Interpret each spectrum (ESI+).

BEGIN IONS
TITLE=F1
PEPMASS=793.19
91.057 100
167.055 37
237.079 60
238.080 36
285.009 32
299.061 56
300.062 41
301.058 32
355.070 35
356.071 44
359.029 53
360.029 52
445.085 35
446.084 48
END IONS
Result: Formula: undetermined. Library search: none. Elutes at 12.8 min.

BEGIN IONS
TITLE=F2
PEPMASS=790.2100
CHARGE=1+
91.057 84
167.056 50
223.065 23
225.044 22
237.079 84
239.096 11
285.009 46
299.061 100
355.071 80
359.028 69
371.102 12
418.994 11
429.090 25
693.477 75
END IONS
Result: Likely siloxane background ion. Estimated probability 0.95. Elutes at 12.1 min.

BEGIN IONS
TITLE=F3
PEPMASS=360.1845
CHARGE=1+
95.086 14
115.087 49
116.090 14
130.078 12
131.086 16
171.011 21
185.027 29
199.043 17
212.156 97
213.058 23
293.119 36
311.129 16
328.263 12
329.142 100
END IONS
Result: Small ions: 131.086 C10H11+, 115.087 C5H11N2O+, 95.086 C7H11+. Formula: undetermined. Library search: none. Elutes at 8.4 min.

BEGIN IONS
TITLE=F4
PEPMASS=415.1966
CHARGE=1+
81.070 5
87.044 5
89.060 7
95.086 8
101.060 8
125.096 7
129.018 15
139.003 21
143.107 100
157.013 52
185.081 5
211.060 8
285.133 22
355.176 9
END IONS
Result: Small ions: 157.013 C6H5O5+, 143.107 C8H15O2+, 129.018 C5H5O4+, 101.060 C5H9O2+, 95.086 C7H11+. Formula: undetermined. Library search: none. Elutes at 9.4 min.

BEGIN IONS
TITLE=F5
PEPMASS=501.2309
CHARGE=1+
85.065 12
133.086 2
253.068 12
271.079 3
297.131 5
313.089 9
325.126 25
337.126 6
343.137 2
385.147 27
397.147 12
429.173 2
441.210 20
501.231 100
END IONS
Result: Small ions: 133.086 C6H13O3+, 85.065 C5H9O+. Formula: undetermined. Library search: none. Elutes at 9.4 min.

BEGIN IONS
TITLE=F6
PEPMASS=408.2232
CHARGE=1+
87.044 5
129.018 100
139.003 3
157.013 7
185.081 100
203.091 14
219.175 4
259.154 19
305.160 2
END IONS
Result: Small ions: 157.013 C6H5O5+, 129.018 C5H5O4+, 87.044 C4H7O2+. Formula: undetermined. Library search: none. Elutes at 9.3 min.

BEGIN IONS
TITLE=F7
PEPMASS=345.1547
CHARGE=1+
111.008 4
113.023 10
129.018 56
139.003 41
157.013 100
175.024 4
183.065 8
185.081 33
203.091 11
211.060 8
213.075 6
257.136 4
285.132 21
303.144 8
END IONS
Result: Small ions: 157.013 C6H5O5+, 129.018 C5H5O4+, 113.023 C5H5O3+. Formula: undetermined. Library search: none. Elutes at 9.3 min.

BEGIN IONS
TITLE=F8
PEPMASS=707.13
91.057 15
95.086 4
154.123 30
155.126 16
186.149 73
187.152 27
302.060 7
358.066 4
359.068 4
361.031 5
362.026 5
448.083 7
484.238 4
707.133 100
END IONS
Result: Small ions: 154.123 C9H16NO+, 95.086 C7H11+. Formula: undetermined. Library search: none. Elutes at 12.5 min.

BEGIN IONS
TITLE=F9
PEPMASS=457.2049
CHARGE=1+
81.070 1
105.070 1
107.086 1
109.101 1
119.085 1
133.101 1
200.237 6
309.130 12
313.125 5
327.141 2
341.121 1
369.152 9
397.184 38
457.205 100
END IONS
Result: Formula: undetermined. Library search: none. Elutes at 9.1 min.

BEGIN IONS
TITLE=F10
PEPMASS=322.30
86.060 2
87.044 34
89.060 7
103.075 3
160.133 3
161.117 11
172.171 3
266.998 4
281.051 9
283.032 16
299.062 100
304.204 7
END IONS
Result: Small ions: 89.060 C4H9O2+, 87.044 C4H7O2+. Formula: undetermined. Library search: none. Elutes at 11.2 min.

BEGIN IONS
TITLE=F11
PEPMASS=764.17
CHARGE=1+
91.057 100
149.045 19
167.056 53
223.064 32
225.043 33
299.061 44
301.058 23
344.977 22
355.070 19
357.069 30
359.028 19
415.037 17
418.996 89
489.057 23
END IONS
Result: Likely siloxane background ion. Estimated probability 0.95. Elutes at 13.0 min.

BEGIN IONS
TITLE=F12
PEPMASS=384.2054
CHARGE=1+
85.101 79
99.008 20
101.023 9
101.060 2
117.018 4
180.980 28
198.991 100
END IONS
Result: Small ions: 101.023 C4H5O3+, 99.008 C4H3O3+, 85.101 C6H13+. Formula: undetermined. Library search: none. Elutes at 9.0 min.

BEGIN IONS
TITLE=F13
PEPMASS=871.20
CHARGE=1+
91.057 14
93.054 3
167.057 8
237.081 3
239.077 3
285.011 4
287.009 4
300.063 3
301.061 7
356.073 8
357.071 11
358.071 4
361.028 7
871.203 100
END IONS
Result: Small ions: 167.057 C6H7N4O2+, 93.054 C3H9O3+. Formula: undetermined. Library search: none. Elutes at 13.0 min.

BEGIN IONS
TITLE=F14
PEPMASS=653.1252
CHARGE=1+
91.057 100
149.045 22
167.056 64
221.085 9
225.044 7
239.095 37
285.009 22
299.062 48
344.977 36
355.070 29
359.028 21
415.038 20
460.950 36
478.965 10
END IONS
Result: Likely siloxane background ion. Estimated probability 0.95. Elutes at 11.1 min.

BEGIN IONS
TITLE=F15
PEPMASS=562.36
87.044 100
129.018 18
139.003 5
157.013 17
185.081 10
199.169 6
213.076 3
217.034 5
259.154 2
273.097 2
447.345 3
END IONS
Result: Small ions: 157.013 C6H5O5+, 129.018 C5H5O4+, 87.044 C4H7O2+. Formula: undetermined. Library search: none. Elutes at 11.3 min.

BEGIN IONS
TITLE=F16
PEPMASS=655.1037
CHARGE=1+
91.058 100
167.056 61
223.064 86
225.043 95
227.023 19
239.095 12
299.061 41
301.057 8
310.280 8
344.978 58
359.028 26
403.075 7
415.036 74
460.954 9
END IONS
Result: Likely siloxane background ion. Estimated probability 0.95. Elutes at 11.4 min.

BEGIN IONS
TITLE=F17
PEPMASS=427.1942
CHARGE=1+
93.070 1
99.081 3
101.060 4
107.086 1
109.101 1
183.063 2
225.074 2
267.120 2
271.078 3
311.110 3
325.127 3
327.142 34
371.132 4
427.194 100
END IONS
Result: Small ions: 101.060 C5H9O2+, 99.081 C6H11O+. Formula: undetermined. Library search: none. Elutes at 10.0 min.

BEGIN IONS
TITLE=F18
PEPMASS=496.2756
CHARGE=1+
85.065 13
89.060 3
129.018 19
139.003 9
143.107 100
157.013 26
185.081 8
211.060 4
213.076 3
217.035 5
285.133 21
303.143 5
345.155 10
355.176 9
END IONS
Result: Small ions: 157.013 C6H5O5+, 143.107 C8H15O2+, 129.018 C5H5O4+, 85.065 C5H9O+. Formula: undetermined. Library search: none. Elutes at 9.4 min.

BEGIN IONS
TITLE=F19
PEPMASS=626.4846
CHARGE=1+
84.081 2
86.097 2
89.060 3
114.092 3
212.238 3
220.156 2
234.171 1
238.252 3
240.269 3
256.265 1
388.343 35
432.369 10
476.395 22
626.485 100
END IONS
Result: Small ions: 114.092 C6H12NO+, 89.060 C4H9O2+, 86.097 C5H12N+, 84.081 C5H10N+. Formula: undetermined. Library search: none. Elutes at 9.2 min.

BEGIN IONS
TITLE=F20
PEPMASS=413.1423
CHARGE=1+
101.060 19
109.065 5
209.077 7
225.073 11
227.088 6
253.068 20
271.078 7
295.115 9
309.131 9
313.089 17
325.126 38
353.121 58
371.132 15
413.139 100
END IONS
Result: Small ions: 109.065 C7H9O+, 101.060 C5H9O2+. Formula: undetermined. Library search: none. Elutes at 8.3 min.

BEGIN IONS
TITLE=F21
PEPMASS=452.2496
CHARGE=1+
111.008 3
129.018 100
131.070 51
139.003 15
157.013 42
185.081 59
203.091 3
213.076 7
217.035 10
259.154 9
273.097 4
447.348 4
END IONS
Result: Small ions: 157.013 C6H5O5+, 131.070 C6H11O3+, 129.018 C5H5O4+. Formula: undetermined. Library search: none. Elutes at 9.2 min.

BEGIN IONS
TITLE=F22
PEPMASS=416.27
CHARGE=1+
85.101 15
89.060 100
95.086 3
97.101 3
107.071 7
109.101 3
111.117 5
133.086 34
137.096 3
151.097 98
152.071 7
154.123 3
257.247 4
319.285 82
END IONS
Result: Small ions: 151.097 C6H15O4+, 133.086 C6H13O3+, 107.071 C4H11O3+, 89.060 C4H9O2+, 85.101 C6H13+. Formula: undetermined. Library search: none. Elutes at 11.5 min.

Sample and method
Source given for the study: environmental samples
Instrument: Q Exactive
Study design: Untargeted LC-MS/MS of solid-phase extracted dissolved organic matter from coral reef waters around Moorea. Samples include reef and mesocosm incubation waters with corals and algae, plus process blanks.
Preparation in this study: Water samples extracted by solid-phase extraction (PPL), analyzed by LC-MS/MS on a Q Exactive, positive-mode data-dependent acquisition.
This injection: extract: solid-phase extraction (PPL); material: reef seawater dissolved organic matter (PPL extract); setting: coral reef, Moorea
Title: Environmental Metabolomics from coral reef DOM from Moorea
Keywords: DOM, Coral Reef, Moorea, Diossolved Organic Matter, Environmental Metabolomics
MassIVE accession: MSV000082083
